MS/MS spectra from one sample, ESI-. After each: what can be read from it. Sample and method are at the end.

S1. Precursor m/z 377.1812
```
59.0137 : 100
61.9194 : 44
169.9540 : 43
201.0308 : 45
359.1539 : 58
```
Best ion formula, uncertain: C17H29O9-. Some main peaks are unassigned, so the spectrum may be mixed. The spectrum may be mixed. RT 2.7 min. Energy setting: 30.

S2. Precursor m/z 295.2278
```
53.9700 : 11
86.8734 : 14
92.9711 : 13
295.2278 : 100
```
Ion formula C18H31O3-; adduct and structure open. A better scan would help confirm this. The spectrum may be mixed. RT 2.7 min. Energy setting: 30.

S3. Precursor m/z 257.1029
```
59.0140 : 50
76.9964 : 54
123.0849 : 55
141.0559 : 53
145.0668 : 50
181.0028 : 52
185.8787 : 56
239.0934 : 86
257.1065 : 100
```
Best ion formula, uncertain: C12H17O6-. Estimated probability 0.65. The spectrum may be mixed. RT 2.7 min. Energy setting: 30.
Assigned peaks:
- 239.0934 C12H15O5- (loss of H2O)
- 145.0668 C10H9O-
- 141.0559 C7H9O3-
- 59.0140 C2H3O2-
Structure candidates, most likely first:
- depudecin, C=CC(O)C1OC1C=CC1OC1C(C)O as [M+HCOO]- 16%
- Nesteretal A, CC1(O)CC2(O)C3C1(C)OC1(C)OC2(C)OC31O as [M-H]- 4%
- other 80%

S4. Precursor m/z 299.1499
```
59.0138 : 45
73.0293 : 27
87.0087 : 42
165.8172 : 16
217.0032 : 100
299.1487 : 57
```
Ion formula C15H23O6-; adduct and structure open. This ion alone may not settle the call. The spectrum may be mixed. RT 2.7 min. Energy setting: 30.

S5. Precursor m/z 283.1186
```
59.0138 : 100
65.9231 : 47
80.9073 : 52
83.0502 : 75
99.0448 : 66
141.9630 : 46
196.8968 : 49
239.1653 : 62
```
Best ion formula, uncertain: C14H19O6-. The spectrum may be mixed. RT 2.7 min. Energy setting: 30.

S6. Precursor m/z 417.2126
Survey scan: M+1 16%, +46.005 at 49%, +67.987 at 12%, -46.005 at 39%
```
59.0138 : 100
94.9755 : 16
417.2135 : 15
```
Ion formula C20H33O9-; adduct and structure open. A better scan would help confirm this. Estimated probability 0.95. RT 2.7 min. Energy setting: 30.
Assigned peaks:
- 417.2135 C20H33O9- (precursor)
- 59.0138 C2H3O2-

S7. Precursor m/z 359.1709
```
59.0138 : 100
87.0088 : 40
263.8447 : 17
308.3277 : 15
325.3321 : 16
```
Best ion formula, uncertain: C17H27O8-. Estimated probability 0.89. The spectrum may be mixed. RT 2.7 min. Energy setting: 30.
Assigned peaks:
- 87.0088 C3H3O3-
- 59.0138 C2H3O2-

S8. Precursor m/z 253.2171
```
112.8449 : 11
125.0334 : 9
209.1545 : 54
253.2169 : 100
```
C16H29O2-; most likely C16H30O2 as [M-H]-. No structure assigned. Estimated probability 0.73. The spectrum may be mixed. RT 2.7 min. Energy setting: 30.
Assigned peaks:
- 253.2169 C16H29O2- (precursor)
- 209.1545 C13H21O2- (loss of C3H8)

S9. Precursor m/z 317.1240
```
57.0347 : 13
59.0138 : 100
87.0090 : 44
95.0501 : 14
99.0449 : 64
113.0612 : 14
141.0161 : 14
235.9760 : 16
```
Ion formula C14H21O8-; adduct and structure open. A better scan would help confirm this. Estimated probability 0.97. The spectrum may be mixed. RT 2.7 min. Energy setting: 30.
Assigned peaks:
- 113.0612 C6H9O2-
- 99.0449 C5H7O2-
- 95.0501 C6H7O-
- 87.0090 C3H3O3-
- 59.0138 C2H3O2-
- 57.0347 C3H5O-

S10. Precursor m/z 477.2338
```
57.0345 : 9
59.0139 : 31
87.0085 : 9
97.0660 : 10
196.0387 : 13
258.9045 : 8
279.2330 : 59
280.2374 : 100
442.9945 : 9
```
Best ion formula, uncertain: C22H37O11-. A better scan would help confirm this. Estimated probability 0.84. The spectrum may be mixed. RT 2.7 min. Energy setting: 30.
Assigned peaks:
- 279.2330 C18H31O2-
- 196.0387 C9H8O5-•
- 97.0660 C6H9O-
- 87.0085 C3H3O3-
- 59.0139 C2H3O2-
- 57.0345 C3H5O-

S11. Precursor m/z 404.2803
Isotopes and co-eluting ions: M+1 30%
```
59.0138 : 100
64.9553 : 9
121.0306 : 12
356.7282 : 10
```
C24H38NO4-; most likely C24H39NO4 as [M-H]-. No structure assigned. A better scan would help confirm this. Estimated probability 0.77. RT 2.7 min. Energy setting: 30.
Assigned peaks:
- 59.0138 C2H3O2-

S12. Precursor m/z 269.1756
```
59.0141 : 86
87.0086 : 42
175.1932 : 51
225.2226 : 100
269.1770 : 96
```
Ion formula C15H25O4-; adduct and structure open. The spectrum may be mixed. RT 2.7 min. Energy setting: 30.

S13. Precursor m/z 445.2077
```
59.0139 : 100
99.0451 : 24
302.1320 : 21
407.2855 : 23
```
Best ion formula, uncertain: C21H33O10-. A better scan would help confirm this. Estimated probability 0.78. The spectrum may be mixed. RT 2.7 min. Energy setting: 30.
Assigned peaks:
- 99.0451 C5H7O2-
- 59.0139 C2H3O2-

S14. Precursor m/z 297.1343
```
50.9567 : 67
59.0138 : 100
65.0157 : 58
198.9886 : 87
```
Best ion formula, uncertain: C15H21O6-. A better scan would help confirm this. The spectrum may be mixed. RT 2.7 min. Energy setting: 30.

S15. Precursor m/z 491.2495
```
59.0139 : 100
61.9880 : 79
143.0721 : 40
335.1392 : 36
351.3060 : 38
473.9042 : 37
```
Best ion formula, uncertain: C23H39O11-. This ion alone may not settle the call. Some main peaks are unassigned, so the spectrum may be mixed. The spectrum may be mixed. RT 2.7 min. Energy setting: 30.

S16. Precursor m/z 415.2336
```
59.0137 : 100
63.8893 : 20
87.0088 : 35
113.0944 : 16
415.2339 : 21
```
Best ion formula, uncertain: C21H35O8-. Estimated probability 0.83. The spectrum may be mixed. RT 2.7 min. Energy setting: 30.
Assigned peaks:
- 415.2339 C21H35O8- (precursor)
- 87.0088 C3H3O3-
- 59.0137 C2H3O2-

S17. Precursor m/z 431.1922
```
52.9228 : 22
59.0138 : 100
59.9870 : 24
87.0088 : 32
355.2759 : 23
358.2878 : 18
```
Ion formula C20H31O10-; adduct and structure open. A better scan would help confirm this. Estimated probability 0.93. The spectrum may be mixed. RT 2.7 min. Energy setting: 30.
Assigned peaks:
- 87.0088 C3H3O3-
- 59.0138 C2H3O2-

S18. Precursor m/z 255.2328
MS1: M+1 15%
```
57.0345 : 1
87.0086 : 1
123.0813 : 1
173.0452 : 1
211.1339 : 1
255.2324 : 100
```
Best ion formula, uncertain: C16H31O2-. A better scan would help confirm this. RT 2.7 min. Energy setting: 30.

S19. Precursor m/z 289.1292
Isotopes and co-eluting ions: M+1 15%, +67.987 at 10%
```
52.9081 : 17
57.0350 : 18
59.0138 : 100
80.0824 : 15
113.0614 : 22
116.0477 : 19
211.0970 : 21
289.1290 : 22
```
Best ion formula, uncertain: C13H21O7-. Estimated probability 0.82. RT 2.7 min. Energy setting: 30.
Assigned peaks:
- 289.1290 C13H21O7- (precursor)
- 211.0970 C11H15O4- (loss of C2H6O3)
- 113.0614 C6H9O2-
- 59.0138 C2H3O2-
- 57.0350 C3H5O-

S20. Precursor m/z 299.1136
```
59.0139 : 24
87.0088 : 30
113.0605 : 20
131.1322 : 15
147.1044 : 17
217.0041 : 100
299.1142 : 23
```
Best ion formula, uncertain: C14H19O7-. This ion alone may not settle the call. The spectrum may be mixed. RT 2.7 min. Energy setting: 30.

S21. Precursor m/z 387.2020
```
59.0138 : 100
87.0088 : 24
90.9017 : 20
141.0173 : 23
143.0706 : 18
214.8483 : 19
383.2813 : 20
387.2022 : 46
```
Best ion formula, uncertain: C19H31O8-. Estimated probability 0.57. The spectrum may be mixed. RT 2.7 min. Energy setting: 30.
Assigned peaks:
- 387.2022 C19H31O8- (precursor)
- 143.0706 C7H11O3-
- 87.0088 C3H3O3-
- 59.0138 C2H3O2-

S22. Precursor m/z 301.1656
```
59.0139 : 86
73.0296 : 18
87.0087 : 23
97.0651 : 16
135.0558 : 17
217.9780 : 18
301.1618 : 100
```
Formula candidates: C15H25O6-, score 0.60. Under C15H25O6-: fragments: 97.0651 C6H9O-, 87.0087 C3H3O3-, 73.0296 C3H5O2-, 59.0139 C2H3O2-. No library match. The spectrum may be mixed. RT 2.7 min. Energy setting: 30.

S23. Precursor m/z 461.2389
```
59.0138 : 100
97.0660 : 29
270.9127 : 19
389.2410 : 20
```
Best ion formula, uncertain: C22H37O10-. Estimated probability 0.89. The spectrum may be mixed. RT 2.7 min. Energy setting: 30.
Assigned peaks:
- 97.0660 C6H9O-
- 59.0138 C2H3O2-

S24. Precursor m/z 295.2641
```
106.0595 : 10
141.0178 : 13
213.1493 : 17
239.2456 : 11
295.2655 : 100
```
Best ion formula, uncertain: C19H35O2-. A better scan would help confirm this. The spectrum may be mixed. RT 2.7 min. Energy setting: 30.

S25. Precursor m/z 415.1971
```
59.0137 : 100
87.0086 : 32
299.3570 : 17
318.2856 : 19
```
Best ion formula, uncertain: C20H31O9-. Estimated probability 0.83. The spectrum may be mixed. RT 2.7 min. Energy setting: 30.
Assigned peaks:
- 87.0086 C3H3O3-
- 59.0137 C2H3O2-

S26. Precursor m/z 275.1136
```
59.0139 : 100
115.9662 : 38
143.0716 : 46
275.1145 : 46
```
Best ion formula, uncertain: C12H19O7-. Estimated probability 0.76. The spectrum may be mixed. RT 2.7 min. Energy setting: 30.
Assigned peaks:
- 275.1145 C12H19O7- (precursor)
- 143.0716 C7H11O3-
- 59.0139 C2H3O2-

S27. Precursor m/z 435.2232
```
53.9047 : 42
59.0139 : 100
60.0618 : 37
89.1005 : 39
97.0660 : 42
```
Best ion formula, uncertain: C20H35O10-. Estimated probability 0.52. The spectrum may be mixed. RT 2.7 min. Energy setting: 30.
Assigned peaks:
- 97.0660 C6H9O-
- 59.0139 C2H3O2-

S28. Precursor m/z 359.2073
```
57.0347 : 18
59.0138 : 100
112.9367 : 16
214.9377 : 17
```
Best ion formula, uncertain: C18H31O7-. Estimated probability 0.82. The spectrum may be mixed. RT 2.7 min. Energy setting: 30.
Assigned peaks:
- 59.0138 C2H3O2-
- 57.0347 C3H5O-

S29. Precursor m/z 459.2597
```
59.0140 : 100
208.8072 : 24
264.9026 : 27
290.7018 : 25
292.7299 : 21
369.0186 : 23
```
Best ion formula, uncertain: C23H39O9-. A better scan would help confirm this. The spectrum may be mixed. RT 2.7 min. Energy setting: 30.

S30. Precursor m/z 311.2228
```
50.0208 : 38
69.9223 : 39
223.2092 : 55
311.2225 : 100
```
Ion formula C18H31O4-; adduct and structure open. A better scan would help confirm this. The spectrum may be mixed. RT 2.7 min. Energy setting: 30.

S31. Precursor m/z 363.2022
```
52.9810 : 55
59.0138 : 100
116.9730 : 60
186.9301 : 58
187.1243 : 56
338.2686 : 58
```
Ion formula C17H31O8-; adduct and structure open. A better scan would help confirm this. Some main peaks are unassigned, so the spectrum may be mixed. The spectrum may be mixed. RT 2.7 min. Energy setting: 30.

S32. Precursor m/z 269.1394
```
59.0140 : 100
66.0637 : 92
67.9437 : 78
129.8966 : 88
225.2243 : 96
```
Ion formula C14H21O5-; adduct and structure open. A better scan would help confirm this. The spectrum may be mixed. RT 2.7 min. Energy setting: 30.

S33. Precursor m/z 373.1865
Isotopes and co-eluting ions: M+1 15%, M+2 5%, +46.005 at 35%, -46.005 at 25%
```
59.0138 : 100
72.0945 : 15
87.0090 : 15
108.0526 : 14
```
Best ion formula, uncertain: C18H29O8-. Estimated probability 0.85. RT 2.7 min. Energy setting: 30.
Assigned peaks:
- 87.0090 C3H3O3-
- 59.0138 C2H3O2-

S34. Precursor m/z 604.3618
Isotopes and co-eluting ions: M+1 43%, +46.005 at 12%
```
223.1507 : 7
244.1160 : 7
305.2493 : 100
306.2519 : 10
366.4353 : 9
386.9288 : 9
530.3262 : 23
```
C30H55NO9P-; most likely C28H52NO7P as [M+CH3COO]-. No structure assigned. Class: Glycerophospholipids. Estimated probability 0.85. RT 2.7 min. Energy setting: 30.
Assigned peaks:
- 530.3262 C27H49NO7P- (loss of C3H6O2)
- 305.2493 C20H33O2-

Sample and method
Sample origin: Caenorhabditis elegans
MS platform: Thermo Orbitrap ID-X Tribrid
Study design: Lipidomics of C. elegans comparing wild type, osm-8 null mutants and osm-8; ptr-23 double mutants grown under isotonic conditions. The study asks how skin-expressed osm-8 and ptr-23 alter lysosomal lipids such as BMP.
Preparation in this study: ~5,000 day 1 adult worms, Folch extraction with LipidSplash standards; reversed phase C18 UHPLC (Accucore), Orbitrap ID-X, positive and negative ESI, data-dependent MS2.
Sample metadata: time: day 1 adult; material: whole worms (day 1 adults); method: negative mode lipidomics, C18; medium: NGM plates with OP50, 51 mM NaCl; genotype: wild type
Study: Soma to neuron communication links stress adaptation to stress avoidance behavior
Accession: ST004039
